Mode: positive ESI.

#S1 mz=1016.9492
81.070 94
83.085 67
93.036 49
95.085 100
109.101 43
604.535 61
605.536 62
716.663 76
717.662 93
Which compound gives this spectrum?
Tentative composition C65H124NO6+. What was isolated is the M+2 isotope of that ion. Estimated probability 0.54. Energy setting: 27.5.

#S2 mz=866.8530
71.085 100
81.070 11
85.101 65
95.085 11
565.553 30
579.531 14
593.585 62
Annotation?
Tentative composition C55H112NO5+. Energy setting: 27.5.
Fragment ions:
- 71.085 C5H11+
- 81.070 C6H9+
- 85.101 C6H13+
- 95.085 C7H11+
- 565.553 C37H73O3+
- 593.585 C39H77O3+

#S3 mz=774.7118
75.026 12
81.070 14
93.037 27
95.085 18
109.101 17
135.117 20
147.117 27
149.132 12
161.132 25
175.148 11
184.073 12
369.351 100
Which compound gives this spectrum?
A weak lead: CE 26:4, C53H88O2, [M+NH4]+. Estimated probability 0.50. Energy setting: 27.5.
Fragment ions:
- 81.070 C6H9+
- 95.085 C7H11+
- 109.101 C8H13+
- 135.117 C10H15+
- 147.117 C11H15+
- 149.132 C11H17+
- 161.132 C12H17+
- 175.148 C13H19+
- 369.351 C27H45+

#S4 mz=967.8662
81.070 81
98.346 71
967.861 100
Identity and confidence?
Tentative composition C61H116NaO6+. Energy setting: 27.5.
Fragment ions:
- 81.070 C6H9+
- 967.861 precursor

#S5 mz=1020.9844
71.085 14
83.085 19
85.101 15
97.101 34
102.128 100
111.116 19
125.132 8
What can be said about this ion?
Small ions: 125.132 C9H17+, 111.116 C8H15+, 102.128 C6H16N+, 97.101 C7H13+, 85.101 C6H13+, 83.085 C6H11+, 71.085 C5H11+. No confident formula. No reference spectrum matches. Energy setting: 27.5.

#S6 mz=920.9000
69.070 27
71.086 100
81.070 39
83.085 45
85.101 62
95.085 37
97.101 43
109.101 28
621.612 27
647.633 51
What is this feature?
Tentative composition C59H118NO5+. Energy setting: 27.5.
Fragment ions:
- 69.070 C5H9+
- 71.086 C5H11+
- 81.070 C6H9+
- 83.085 C6H11+
- 85.101 C6H13+
- 95.085 C7H11+
- 97.101 C7H13+
- 109.101 C8H13+
- 647.633 C43H83O3+

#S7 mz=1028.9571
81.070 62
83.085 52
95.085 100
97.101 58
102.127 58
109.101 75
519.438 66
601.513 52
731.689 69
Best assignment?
Tentative composition C66H126NO6+. Estimated probability 0.81. Energy setting: 27.5.
Fragment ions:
- 81.070 C6H9+
- 83.085 C6H11+
- 95.085 C7H11+
- 97.101 C7H13+
- 109.101 C8H13+
- 731.689 C48H91O4+

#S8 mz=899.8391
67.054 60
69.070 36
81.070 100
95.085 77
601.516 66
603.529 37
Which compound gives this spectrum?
Tentative composition C57H112NaO5+. Energy setting: 27.5.
Fragment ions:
- 67.054 C5H7+
- 69.070 C5H9+
- 81.070 C6H9+
- 95.085 C7H11+
- 601.516 C37H70NaO4+

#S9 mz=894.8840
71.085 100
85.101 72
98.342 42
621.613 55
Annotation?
Tentative composition C57H116NO5+. Energy setting: 27.5.
Fragment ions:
- 71.085 C5H11+
- 85.101 C6H13+

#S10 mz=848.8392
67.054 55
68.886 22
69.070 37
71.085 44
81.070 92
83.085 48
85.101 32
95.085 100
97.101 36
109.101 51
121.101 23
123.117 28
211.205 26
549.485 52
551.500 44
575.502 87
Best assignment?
Small ions: 123.117 C9H15+, 121.101 C9H13+, 109.101 C8H13+, 97.101 C7H13+, 95.085 C7H11+, 85.101 C6H13+, 83.085 C6H11+, 81.070 C6H9+, 71.085 C5H11+, 69.070 C5H9+, 67.054 C5H7+. No confident formula. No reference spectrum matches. Energy setting: 27.5.

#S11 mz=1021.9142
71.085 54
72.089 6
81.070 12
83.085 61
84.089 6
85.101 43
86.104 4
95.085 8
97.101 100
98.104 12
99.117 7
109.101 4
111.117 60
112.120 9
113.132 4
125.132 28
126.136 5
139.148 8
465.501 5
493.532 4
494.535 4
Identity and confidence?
Tentative composition C65H122NaO6+. Energy setting: 27.5.
Fragment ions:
- 71.085 C5H11+
- 81.070 C6H9+
- 83.085 C6H11+
- 85.101 C6H13+
- 95.085 C7H11+
- 97.101 C7H13+
- 99.117 C7H15+
- 109.101 C8H13+
- 111.117 C8H15+
- 113.132 C8H17+
- 125.132 C9H17+
- 139.148 C10H19+
- 465.501 C32H65O+

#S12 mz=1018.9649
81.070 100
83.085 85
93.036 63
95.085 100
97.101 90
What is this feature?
Tentative composition C65H126NO6+. Energy setting: 27.5.

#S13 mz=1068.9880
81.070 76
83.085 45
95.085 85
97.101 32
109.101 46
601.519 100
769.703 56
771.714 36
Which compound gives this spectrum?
Tentative composition C69H130NO6+. Energy setting: 27.5.
Fragment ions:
- 81.070 C6H9+
- 83.085 C6H11+
- 95.085 C7H11+
- 97.101 C7H13+
- 109.101 C8H13+
- 601.519 C39H69O4+
- 769.703 C51H93O4+

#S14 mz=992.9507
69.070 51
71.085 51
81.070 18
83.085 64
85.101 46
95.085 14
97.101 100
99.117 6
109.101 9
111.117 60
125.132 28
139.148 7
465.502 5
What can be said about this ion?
Small ions: 139.148 C10H19+, 125.132 C9H17+, 111.117 C8H15+, 109.101 C8H13+, 99.117 C7H15+, 97.101 C7H13+, 95.085 C7H11+, 85.101 C6H13+, 83.085 C6H11+, 81.070 C6H9+, 71.085 C5H11+, 69.070 C5H9+. No confident formula. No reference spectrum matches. Energy setting: 27.5.

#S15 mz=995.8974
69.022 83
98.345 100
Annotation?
The ion is C63H120NaO6+. This ion alone may not settle the call. Much of the strong signal is not assigned to this ion. Energy setting: 27.5.

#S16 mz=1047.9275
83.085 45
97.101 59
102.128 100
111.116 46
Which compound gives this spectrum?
The ion is C67H124NaO6+. Class: Glycerolipids. This ion alone may not settle the call. Estimated probability 0.95. Energy setting: 27.5.
Fragment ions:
- 83.085 C6H11+
- 97.101 C7H13+
- 111.116 C8H15+

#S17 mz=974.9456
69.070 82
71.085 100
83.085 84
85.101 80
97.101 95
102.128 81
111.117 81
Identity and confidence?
Tentative composition C63H124NO5+. Estimated probability 0.73. Energy setting: 27.5.
Fragment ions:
- 69.070 C5H9+
- 71.085 C5H11+
- 83.085 C6H11+
- 85.101 C6H13+
- 97.101 C7H13+
- 111.117 C8H15+

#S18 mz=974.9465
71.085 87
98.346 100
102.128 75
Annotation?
Tentative composition C63H124NO5+. A better scan would help confirm this. Estimated probability 0.72. Energy setting: 27.5.
Fragment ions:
- 71.085 C5H11+

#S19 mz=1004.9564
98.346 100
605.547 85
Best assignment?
The ion is C64H126NO6+. A better scan would help confirm this. Much of the strong signal is not assigned to this ion. Energy setting: 27.5.
